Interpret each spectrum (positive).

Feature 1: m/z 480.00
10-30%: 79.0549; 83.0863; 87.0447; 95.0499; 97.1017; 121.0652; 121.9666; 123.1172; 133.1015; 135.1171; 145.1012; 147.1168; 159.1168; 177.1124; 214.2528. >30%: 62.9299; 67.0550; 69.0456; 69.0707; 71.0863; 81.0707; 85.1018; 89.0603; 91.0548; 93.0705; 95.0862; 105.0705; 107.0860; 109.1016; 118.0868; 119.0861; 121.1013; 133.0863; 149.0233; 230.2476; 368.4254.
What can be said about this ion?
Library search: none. No confident formula. Low-mass fragments fit 159.1168 C12H15+, 147.1168 C11H15+, 145.1012 C11H13+, 135.1171 C10H15+, 133.1015 C10H13+, 133.0863 C6H13O3+, 123.1172 C9H15+, 121.1013 C9H13+, 121.0652 C8H9O+, 119.0861 C9H11+, 118.0868 C5H12NO2+, 109.1016 C8H13+, 107.0860 C8H11+, 97.1017 C7H13+. Possible markers: 133.0863 (polyethylene glycol unit). Retention 724 s.

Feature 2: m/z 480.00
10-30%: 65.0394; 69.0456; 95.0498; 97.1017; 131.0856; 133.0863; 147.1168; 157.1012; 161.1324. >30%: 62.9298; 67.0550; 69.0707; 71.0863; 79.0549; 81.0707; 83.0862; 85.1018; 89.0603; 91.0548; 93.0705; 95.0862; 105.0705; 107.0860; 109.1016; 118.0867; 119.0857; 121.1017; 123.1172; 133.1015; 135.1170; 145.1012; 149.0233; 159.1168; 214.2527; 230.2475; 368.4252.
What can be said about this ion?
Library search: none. No confident formula. Low-mass fragments fit 161.1324 C12H17+, 159.1168 C12H15+, 157.1012 C12H13+, 147.1168 C11H15+, 145.1012 C11H13+, 135.1170 C10H15+, 133.1015 C10H13+, 133.0863 C6H13O3+, 131.0856 C10H11+, 123.1172 C9H15+, 121.1017 C9H13+, 119.0857 C9H11+, 118.0867 C5H12NO2+, 109.1016 C8H13+, 107.0860 C8H11+, 97.1017 C7H13+. Possible markers: 133.0863 (polyethylene glycol unit). Retention 719 s.

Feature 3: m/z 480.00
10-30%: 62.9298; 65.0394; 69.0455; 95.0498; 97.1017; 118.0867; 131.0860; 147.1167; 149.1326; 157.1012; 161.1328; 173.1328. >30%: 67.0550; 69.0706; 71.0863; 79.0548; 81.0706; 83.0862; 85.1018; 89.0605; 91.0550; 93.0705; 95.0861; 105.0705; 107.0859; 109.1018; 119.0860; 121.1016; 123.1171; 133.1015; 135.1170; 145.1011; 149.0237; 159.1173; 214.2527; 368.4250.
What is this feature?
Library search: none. No confident formula. Low-mass fragments fit 173.1328 C13H17+, 161.1328 C12H17+, 159.1173 C12H15+, 157.1012 C12H13+, 149.1326 C11H17+, 147.1167 C11H15+, 145.1011 C11H13+, 135.1170 C10H15+, 133.1015 C10H13+, 131.0860 C10H11+, 123.1171 C9H15+, 121.1016 C9H13+, 119.0860 C9H11+, 118.0867 C5H12NO2+, 107.0859 C8H11+, 97.1017 C7H13+. Retention 718 s.

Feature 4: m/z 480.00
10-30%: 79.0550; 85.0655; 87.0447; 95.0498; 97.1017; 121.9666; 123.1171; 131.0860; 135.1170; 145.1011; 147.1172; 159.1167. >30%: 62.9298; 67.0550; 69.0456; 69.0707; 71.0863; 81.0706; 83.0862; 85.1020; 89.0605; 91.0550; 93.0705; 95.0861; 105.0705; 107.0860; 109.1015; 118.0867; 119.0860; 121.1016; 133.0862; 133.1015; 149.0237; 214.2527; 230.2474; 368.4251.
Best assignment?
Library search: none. No confident formula. Low-mass fragments fit 159.1167 C12H15+, 147.1172 C11H15+, 145.1011 C11H13+, 135.1170 C10H15+, 133.1015 C10H13+, 133.0862 C6H13O3+, 131.0860 C10H11+, 123.1171 C9H15+, 121.1016 C9H13+, 119.0860 C9H11+, 118.0867 C5H12NO2+, 109.1015 C8H13+, 107.0860 C8H11+, 97.1017 C7H13+. Possible markers: 133.0862 (polyethylene glycol unit). Retention 723 s.

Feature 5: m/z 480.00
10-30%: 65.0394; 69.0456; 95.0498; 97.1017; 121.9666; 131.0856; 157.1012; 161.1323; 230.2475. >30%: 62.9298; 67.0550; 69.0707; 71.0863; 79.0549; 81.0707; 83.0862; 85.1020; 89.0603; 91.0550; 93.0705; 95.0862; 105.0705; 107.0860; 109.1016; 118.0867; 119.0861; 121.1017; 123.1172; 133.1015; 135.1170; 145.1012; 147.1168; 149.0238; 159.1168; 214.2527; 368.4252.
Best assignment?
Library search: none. No confident formula. Low-mass fragments fit 161.1323 C12H17+, 159.1168 C12H15+, 157.1012 C12H13+, 147.1168 C11H15+, 145.1012 C11H13+, 135.1170 C10H15+, 133.1015 C10H13+, 131.0856 C10H11+, 123.1172 C9H15+, 121.1017 C9H13+, 119.0861 C9H11+, 118.0867 C5H12NO2+, 109.1016 C8H13+, 107.0860 C8H11+, 97.1017 C7H13+. Retention 718 s.

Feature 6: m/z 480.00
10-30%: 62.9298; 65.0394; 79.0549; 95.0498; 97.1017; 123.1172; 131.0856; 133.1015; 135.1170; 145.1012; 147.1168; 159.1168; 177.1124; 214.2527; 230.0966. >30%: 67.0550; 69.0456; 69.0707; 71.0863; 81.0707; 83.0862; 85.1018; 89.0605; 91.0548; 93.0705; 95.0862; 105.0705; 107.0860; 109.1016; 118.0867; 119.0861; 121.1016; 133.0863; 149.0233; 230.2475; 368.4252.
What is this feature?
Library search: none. No confident formula. Low-mass fragments fit 159.1168 C12H15+, 147.1168 C11H15+, 145.1012 C11H13+, 135.1170 C10H15+, 133.1015 C10H13+, 133.0863 C6H13O3+, 131.0856 C10H11+, 123.1172 C9H15+, 121.1016 C9H13+, 119.0861 C9H11+, 118.0867 C5H12NO2+, 109.1016 C8H13+, 107.0860 C8H11+, 97.1017 C7H13+, 91.0548 C7H7+. Possible markers: 133.0863 (polyethylene glycol unit), 91.0548 (benzyl or tropylium). Retention 724 s.

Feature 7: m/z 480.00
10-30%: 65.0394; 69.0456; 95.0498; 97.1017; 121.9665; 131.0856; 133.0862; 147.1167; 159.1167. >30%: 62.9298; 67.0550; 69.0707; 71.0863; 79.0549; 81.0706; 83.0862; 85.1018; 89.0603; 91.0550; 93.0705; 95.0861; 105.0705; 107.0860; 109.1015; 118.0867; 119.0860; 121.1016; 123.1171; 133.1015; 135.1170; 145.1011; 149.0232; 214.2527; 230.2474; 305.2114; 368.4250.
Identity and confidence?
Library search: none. No confident formula. Low-mass fragments fit 159.1167 C12H15+, 147.1167 C11H15+, 145.1011 C11H13+, 135.1170 C10H15+, 133.1015 C10H13+, 133.0862 C6H13O3+, 131.0856 C10H11+, 123.1171 C9H15+, 121.1016 C9H13+, 119.0860 C9H11+, 118.0867 C5H12NO2+, 109.1015 C8H13+, 107.0860 C8H11+, 97.1017 C7H13+. Possible markers: 133.0862 (polyethylene glycol unit). Retention 722 s.

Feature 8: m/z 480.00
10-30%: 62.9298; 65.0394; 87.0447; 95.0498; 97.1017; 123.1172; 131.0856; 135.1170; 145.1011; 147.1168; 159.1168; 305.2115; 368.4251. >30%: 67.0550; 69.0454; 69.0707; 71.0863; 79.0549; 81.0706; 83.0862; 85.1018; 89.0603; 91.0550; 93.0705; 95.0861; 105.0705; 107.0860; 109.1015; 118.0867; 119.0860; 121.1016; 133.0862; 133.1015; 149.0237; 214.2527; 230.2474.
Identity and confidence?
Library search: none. No confident formula. Low-mass fragments fit 159.1168 C12H15+, 147.1168 C11H15+, 145.1011 C11H13+, 135.1170 C10H15+, 133.1015 C10H13+, 133.0862 C6H13O3+, 131.0856 C10H11+, 123.1172 C9H15+, 121.1016 C9H13+, 119.0860 C9H11+, 118.0867 C5H12NO2+, 109.1015 C8H13+, 107.0860 C8H11+, 97.1017 C7H13+. Possible markers: 133.0862 (polyethylene glycol unit). Retention 723 s.

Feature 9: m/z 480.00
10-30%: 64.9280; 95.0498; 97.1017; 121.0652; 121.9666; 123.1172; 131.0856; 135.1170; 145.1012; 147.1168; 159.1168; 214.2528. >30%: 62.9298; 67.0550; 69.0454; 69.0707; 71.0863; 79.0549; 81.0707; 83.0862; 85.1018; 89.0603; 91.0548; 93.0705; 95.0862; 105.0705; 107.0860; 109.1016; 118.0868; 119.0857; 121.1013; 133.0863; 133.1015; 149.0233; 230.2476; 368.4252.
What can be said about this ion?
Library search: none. No confident formula. Low-mass fragments fit 159.1168 C12H15+, 147.1168 C11H15+, 145.1012 C11H13+, 135.1170 C10H15+, 133.1015 C10H13+, 133.0863 C6H13O3+, 131.0856 C10H11+, 123.1172 C9H15+, 121.1013 C9H13+, 121.0652 C8H9O+, 119.0857 C9H11+, 118.0868 C5H12NO2+, 109.1016 C8H13+, 107.0860 C8H11+, 97.1017 C7H13+. Possible markers: 133.0863 (polyethylene glycol unit). Retention 725 s.

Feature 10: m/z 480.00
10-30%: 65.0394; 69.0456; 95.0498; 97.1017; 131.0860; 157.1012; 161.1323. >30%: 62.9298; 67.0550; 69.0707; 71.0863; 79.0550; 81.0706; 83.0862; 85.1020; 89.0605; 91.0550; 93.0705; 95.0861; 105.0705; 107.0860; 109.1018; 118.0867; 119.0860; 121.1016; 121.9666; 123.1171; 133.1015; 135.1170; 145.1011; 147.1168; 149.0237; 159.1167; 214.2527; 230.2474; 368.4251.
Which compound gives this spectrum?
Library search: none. No confident formula. Low-mass fragments fit 161.1323 C12H17+, 159.1167 C12H15+, 157.1012 C12H13+, 147.1168 C11H15+, 145.1011 C11H13+, 135.1170 C10H15+, 133.1015 C10H13+, 131.0860 C10H11+, 123.1171 C9H15+, 121.1016 C9H13+, 119.0860 C9H11+, 118.0867 C5H12NO2+, 107.0860 C8H11+, 97.1017 C7H13+. Retention 719 s.

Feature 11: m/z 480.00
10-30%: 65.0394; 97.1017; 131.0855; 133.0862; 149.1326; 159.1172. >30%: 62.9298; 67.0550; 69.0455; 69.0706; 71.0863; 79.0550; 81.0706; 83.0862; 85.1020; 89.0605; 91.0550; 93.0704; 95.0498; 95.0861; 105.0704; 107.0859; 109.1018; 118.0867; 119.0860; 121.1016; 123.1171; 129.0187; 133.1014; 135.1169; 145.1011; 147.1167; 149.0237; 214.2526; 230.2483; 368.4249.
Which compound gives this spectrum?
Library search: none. No confident formula. Low-mass fragments fit 159.1172 C12H15+, 149.1326 C11H17+, 147.1167 C11H15+, 145.1011 C11H13+, 135.1169 C10H15+, 133.1014 C10H13+, 133.0862 C6H13O3+, 131.0855 C10H11+, 129.0187 C5H5O4+, 123.1171 C9H15+, 121.1016 C9H13+, 119.0860 C9H11+, 118.0867 C5H12NO2+, 107.0859 C8H11+, 97.1017 C7H13+. Possible markers: 133.0862 (polyethylene glycol unit). Retention 721 s.

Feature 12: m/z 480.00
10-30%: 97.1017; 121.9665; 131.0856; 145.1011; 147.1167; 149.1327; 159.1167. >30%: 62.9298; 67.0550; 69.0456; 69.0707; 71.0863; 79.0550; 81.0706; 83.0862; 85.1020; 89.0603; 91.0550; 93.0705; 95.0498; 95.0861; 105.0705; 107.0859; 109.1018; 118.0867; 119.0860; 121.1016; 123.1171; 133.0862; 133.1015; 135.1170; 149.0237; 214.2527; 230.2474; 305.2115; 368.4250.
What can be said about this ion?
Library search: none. No confident formula. Low-mass fragments fit 159.1167 C12H15+, 149.1327 C11H17+, 147.1167 C11H15+, 145.1011 C11H13+, 135.1170 C10H15+, 133.1015 C10H13+, 133.0862 C6H13O3+, 131.0856 C10H11+, 123.1171 C9H15+, 121.1016 C9H13+, 119.0860 C9H11+, 118.0867 C5H12NO2+, 107.0859 C8H11+, 97.1017 C7H13+. Possible markers: 133.0862 (polyethylene glycol unit). Retention 722 s.

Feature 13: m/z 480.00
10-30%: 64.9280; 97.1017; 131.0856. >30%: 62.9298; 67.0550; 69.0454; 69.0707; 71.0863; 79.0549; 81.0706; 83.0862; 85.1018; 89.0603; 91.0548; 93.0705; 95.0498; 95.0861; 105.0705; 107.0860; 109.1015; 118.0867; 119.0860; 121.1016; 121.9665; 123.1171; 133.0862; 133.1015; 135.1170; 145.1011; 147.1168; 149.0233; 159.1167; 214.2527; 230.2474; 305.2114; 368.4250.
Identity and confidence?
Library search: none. No confident formula. Low-mass fragments fit 159.1167 C12H15+, 147.1168 C11H15+, 145.1011 C11H13+, 135.1170 C10H15+, 133.1015 C10H13+, 133.0862 C6H13O3+, 131.0856 C10H11+, 123.1171 C9H15+, 121.1016 C9H13+, 119.0860 C9H11+, 118.0867 C5H12NO2+, 109.1015 C8H13+, 107.0860 C8H11+, 97.1017 C7H13+, 91.0548 C7H7+. Possible markers: 133.0862 (polyethylene glycol unit), 91.0548 (benzyl or tropylium). Retention 722 s.

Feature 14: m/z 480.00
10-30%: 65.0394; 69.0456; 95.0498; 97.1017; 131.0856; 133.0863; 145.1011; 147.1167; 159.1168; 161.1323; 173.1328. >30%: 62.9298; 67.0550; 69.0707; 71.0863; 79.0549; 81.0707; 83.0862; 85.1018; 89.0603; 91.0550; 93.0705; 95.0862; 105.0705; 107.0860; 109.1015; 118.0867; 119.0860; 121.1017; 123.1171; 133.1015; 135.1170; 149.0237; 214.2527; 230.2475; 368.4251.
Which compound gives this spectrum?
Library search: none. No confident formula. Low-mass fragments fit 173.1328 C13H17+, 161.1323 C12H17+, 159.1168 C12H15+, 147.1167 C11H15+, 145.1011 C11H13+, 135.1170 C10H15+, 133.1015 C10H13+, 133.0863 C6H13O3+, 131.0856 C10H11+, 123.1171 C9H15+, 121.1017 C9H13+, 119.0860 C9H11+, 118.0867 C5H12NO2+, 109.1015 C8H13+, 107.0860 C8H11+, 97.1017 C7H13+. Possible markers: 133.0863 (polyethylene glycol unit). Retention 720 s.

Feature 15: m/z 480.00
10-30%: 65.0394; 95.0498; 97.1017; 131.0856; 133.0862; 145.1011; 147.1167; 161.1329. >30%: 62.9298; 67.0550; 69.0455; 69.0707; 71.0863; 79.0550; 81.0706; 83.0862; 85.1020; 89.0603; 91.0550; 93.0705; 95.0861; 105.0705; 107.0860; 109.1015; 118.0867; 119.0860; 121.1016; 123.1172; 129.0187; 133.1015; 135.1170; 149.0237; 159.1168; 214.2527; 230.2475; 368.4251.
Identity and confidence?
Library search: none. No confident formula. Low-mass fragments fit 161.1329 C12H17+, 159.1168 C12H15+, 147.1167 C11H15+, 145.1011 C11H13+, 135.1170 C10H15+, 133.1015 C10H13+, 133.0862 C6H13O3+, 131.0856 C10H11+, 129.0187 C5H5O4+, 123.1172 C9H15+, 121.1016 C9H13+, 119.0860 C9H11+, 118.0867 C5H12NO2+, 109.1015 C8H13+, 107.0860 C8H11+, 97.1017 C7H13+. Possible markers: 133.0862 (polyethylene glycol unit). Retention 721 s.

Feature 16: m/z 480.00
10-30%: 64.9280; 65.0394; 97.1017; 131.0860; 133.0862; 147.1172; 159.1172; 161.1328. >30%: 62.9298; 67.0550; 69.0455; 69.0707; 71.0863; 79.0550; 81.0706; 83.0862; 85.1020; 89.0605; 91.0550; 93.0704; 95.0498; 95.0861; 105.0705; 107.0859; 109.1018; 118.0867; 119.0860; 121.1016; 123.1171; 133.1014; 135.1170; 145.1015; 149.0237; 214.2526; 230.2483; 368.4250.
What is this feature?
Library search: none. No confident formula. Low-mass fragments fit 161.1328 C12H17+, 159.1172 C12H15+, 147.1172 C11H15+, 145.1015 C11H13+, 135.1170 C10H15+, 133.1014 C10H13+, 133.0862 C6H13O3+, 131.0860 C10H11+, 123.1171 C9H15+, 121.1016 C9H13+, 119.0860 C9H11+, 118.0867 C5H12NO2+, 107.0859 C8H11+, 97.1017 C7H13+. Possible markers: 133.0862 (polyethylene glycol unit). Retention 720 s.

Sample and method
Study organism: Water
Material: river water passive sampler extract
Method: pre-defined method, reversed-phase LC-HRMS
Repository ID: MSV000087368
